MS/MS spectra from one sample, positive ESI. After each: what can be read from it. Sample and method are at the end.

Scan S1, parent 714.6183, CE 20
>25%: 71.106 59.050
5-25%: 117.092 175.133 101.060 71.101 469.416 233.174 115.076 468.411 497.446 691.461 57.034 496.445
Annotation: Best ion formula, uncertain: C47H81NNaO2+. Another ion of the same compound would help confirm this. Much of the strong signal is not assigned to this ion. tR 826 s.

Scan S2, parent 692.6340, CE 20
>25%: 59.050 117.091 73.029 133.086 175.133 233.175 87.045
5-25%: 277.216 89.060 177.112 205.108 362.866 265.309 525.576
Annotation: Best ion formula, uncertain: C47H82NO2+. Confidence 0.56. tR 827 s.
Structure candidates for C47H78O2 [M+NH4]+, most likely first: CCCCCC=CCC=CCC=CCCCCC(=O)OC1CCC2(C)C(=CCC3C2CCC2(C)C(C(C)CCC(CC)C(C)C)CCC32)C1: 0.06; CCCCCC=CCC=CCC=CCC=CCCCC(=O)OC1CCC2(C)C(CCC3C2CCC2(C)C(C(C)CCCC(C)C)CCC32)C1: 0.05; none of these: 0.89
Assigned peaks: 59.050 C3H7O+; 73.029 C3H5O2+; 87.045 C4H7O2+; 117.091 C6H13O2+; 277.216 C18H29O2+

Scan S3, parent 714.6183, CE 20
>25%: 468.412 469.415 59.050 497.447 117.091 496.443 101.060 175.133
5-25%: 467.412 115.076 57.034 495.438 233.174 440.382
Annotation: Best ion formula, uncertain: C47H81NNaO2+. Another ion of the same compound would help confirm this. Much of the strong signal is not assigned to this ion. tR 828 s.

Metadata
Sample origin: Homo sapiens
Mass spectrometer: Thermo Q Exactive Plus Orbitrap
Study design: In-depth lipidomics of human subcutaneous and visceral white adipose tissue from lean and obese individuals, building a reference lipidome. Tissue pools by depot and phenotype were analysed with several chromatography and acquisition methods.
Run details: clinical group: lean; material: adipose tissue; depot location: Visceral
Study: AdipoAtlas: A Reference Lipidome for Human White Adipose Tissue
